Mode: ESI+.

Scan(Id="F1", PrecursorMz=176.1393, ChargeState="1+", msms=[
    (58.0654, 8, "C3H8N+"),
    (59.0606, 3),
    (59.0733, 7),
    (60.9729, 1),
    (97.9385, 1),
    (103.9191, 1),
    (118.0867, 100, "C5H12NO2+ (C2H6N2 lost)"),
    (154.1887, 1)
])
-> Ion formula probably C7H18N3O2+. (p = 0.84). Eluted at 314 s. CE 35.

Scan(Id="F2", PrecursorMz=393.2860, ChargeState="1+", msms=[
    (57.0701, 5, "C4H9+"),
    (68.0945, 5),
    (82.0856, 4),
    (112.8962, 24),
    (131.8541, 3),
    (133.0550, 4),
    (140.9896, 3),
    (149.9692, 4),
    (149.9780, 4),
    (149.9962, 5),
    (153.9187, 4),
    (193.9680, 5),
    (205.7995, 5),
    (209.1291, 7, "C11H17N2O2+"),
    (218.1290, 4),
    (261.7920, 3),
    (275.1759, 6, "C16H23N2O2+"),
    (292.2021, 7),
    (293.1863, 4, "C16H25N2O3+"),
    (299.0143, 4),
    (302.1874, 7),
    (308.6642, 3),
    (376.2604, 100, "C21H34N3O3+ (NH3 lost)")
])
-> [M+NH4]+ of C21H33N3O3; best candidate, uncertain: CC(C)(C)C(=O)Nc1cc(NC(=O)C(C)(C)C)cc(NC(=O)C(C)(C)C)c1. Class: Benzene and substituted derivatives. A better scan would help confirm this. (p = 0.61). Eluted at 314 s. CE 35.
Candidates for C21H33N3O3 [M+NH4]+, with the chance of each: CC(C)(C)C(=O)Nc1cc(NC(=O)C(C)(C)C)cc(NC(=O)C(C)(C)C)c1 0.61; N-[3,5-bis(2-methylbutanoylamino)phenyl]-2-methylbutanamide, CCC(C)C(=O)Nc1cc(NC(=O)C(C)CC)cc(NC(=O)C(C)CC)c1 0.04; other 0.35

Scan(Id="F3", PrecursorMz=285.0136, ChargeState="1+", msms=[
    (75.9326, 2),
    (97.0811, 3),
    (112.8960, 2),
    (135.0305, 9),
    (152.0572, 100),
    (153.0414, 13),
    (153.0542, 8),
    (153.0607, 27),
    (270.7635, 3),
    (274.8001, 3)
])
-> The ion is C6H15KO8P+. Another ion of the same compound would help confirm this. Some main peaks are unassigned, so the spectrum may be mixed. Eluted at 314 s. CE 35.

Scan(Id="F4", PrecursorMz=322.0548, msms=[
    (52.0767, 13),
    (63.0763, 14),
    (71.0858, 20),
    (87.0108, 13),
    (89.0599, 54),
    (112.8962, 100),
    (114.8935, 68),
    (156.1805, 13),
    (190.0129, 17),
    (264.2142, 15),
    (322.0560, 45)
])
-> The ion is C10H13KN5O5+. Another ion of the same compound would help confirm this. Some main peaks are unassigned, so the spectrum may be mixed. Eluted at 314 s. CE 35.

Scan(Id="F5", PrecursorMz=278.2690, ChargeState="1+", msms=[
    (57.0702, 42, "C4H9+"),
    (59.0495, 100, "C3H7O+"),
    (71.0859, 33, "C5H11+"),
    (85.1016, 31, "C6H13+"),
    (103.0758, 83, "C5H11O2+"),
    (121.0865, 17, "C5H13O3+"),
    (149.0237, 6),
    (168.0128, 3),
    (189.9400, 3),
    (201.0473, 4),
    (219.0578, 7)
])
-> Tentatively 1-[2-(2-methoxyethoxy)ethoxy]decane, CCCCCCCCCCOCCOCCOC or a related isomer (C15H32O3, [M+NH4]+). Class: Organooxygen compounds. (p = 0.52). Eluted at 314 s. CE 35.
Candidates for C15H32O3 [M+NH4]+, with the chance of each: 1-[2-(2-methoxyethoxy)ethoxy]decane, CCCCCCCCCCOCCOCCOC 0.52; 2-(1-decoxypropan-2-yloxy)ethanol, CCCCCCCCCCOCC(C)OCCO 0.04; other 0.44

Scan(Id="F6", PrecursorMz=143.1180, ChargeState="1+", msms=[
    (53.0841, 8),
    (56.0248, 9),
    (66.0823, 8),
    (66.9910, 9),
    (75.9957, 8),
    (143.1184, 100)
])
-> Ion formula probably C7H15N2O+. Eluted at 314 s. CE 35.

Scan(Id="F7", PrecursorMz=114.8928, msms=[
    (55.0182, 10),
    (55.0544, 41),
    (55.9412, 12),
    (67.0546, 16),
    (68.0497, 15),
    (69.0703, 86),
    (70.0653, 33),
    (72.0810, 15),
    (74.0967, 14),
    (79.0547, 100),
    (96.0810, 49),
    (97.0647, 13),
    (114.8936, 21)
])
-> Formula: undetermined. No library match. Eluted at 315 s. CE 35.

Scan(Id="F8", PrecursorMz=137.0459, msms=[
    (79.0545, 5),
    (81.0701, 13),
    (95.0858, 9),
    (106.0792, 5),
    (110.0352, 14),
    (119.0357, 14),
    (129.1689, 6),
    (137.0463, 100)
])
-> The ion is C5H5N4O+. A better scan would help confirm this. The spectrum may be mixed. Eluted at 315 s. CE 35.

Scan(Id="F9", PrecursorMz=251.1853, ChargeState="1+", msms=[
    (57.0337, 17, "C3H5O+"),
    (59.0495, 100, "C3H7O+"),
    (76.9470, 6),
    (117.0914, 7, "C6H13O2+"),
    (125.1311, 6)
])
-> [M+H]+ of C12H26O5; best candidate, uncertain: Tetrapropylene glycol, CC(O)COC(C)COC(C)COC(C)CO. Class: Organooxygen compounds. (p = 0.52). Eluted at 315 s. CE 35.
Candidates for C12H26O5 [M+H]+, with the chance of each: Tetrapropylene glycol, CC(O)COC(C)COC(C)COC(C)CO 0.52; CC(O)COC(C)COCC(C)OCC(C)O 0.06; 1-[2-[2-(2-hydroxypropoxy)propoxy]propoxy]propan-2-ol, CC(O)COCC(C)OCC(C)OCC(C)O 0.05; CC(O)COCC(C)OC(C)COCC(C)O 0.05; 3-[3-[3-(3-hydroxypropoxy)propoxy]propoxy]propan-1-ol, OCCCOCCCOCCCOCCCO 0.05; other 0.27

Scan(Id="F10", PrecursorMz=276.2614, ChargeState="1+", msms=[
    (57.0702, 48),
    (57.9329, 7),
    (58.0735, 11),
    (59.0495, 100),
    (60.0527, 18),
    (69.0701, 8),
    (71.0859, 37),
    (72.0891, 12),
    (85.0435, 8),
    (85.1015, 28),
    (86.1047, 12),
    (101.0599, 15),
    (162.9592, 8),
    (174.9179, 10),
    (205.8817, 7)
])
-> Likely formula C16H34O3 ([M+H]+, ion C16H35O3+). The selected precursor is its M+1 isotope peak. (p = 0.91). Eluted at 317 s. CE 35.

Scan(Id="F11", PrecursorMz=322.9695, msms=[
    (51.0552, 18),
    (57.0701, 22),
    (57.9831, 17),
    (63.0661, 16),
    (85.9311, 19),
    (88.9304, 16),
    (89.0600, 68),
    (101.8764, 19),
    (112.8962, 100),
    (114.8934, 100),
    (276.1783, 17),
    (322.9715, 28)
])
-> Reads as inorganic or metal-containing ion. (p = 0.80) The spectrum may be mixed. Eluted at 317 s. CE 35.

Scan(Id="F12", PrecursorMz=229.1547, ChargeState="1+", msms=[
    (68.0582, 16),
    (70.0656, 100, "C4H8N+"),
    (74.0153, 17),
    (108.0400, 15),
    (112.1267, 16),
    (112.8961, 40),
    (183.0481, 17)
])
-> The ion is C11H21N2O3+. A better scan would help confirm this. (p = 0.91). Eluted at 317 s. CE 35.
Candidates for C11H20N2O3 [M+H]+, with the chance of each: Pro-ile, CCC(C)C(NC(=O)C1CCCN1)C(=O)O 0.20; other 0.80

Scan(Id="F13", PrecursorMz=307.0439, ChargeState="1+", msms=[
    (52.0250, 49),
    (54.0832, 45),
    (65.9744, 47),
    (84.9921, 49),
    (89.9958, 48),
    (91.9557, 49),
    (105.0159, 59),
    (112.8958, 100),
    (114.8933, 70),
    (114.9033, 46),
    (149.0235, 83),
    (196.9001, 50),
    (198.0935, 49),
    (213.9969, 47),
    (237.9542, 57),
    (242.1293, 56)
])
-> Reads as inorganic or metal-containing ion. A better scan would help confirm this. (p = 0.78). Eluted at 317 s. CE 35.

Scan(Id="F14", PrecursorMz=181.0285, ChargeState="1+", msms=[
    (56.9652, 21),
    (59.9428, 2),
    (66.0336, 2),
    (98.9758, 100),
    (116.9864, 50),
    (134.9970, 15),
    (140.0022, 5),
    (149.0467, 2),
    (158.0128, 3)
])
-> Reads as inorganic or metal-containing ion. (p = 0.80). Eluted at 318 s. CE 35.

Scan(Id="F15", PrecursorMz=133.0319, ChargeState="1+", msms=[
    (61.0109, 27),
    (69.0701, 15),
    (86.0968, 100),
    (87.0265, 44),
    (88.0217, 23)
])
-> Precursor loses CH2O2 to 87.0265. Formula: undetermined. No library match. Eluted at 318 s. CE 35.

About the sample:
Organism or sample type: Vibrio cholerae
Mass spectrometer: Thermo Fusion Orbitrap
Study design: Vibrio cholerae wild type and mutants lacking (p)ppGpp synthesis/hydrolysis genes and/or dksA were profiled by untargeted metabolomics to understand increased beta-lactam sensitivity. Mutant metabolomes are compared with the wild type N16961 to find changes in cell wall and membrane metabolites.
Strain: N16961 background
Material: bacterial cells
Method: hilic pos
Sample: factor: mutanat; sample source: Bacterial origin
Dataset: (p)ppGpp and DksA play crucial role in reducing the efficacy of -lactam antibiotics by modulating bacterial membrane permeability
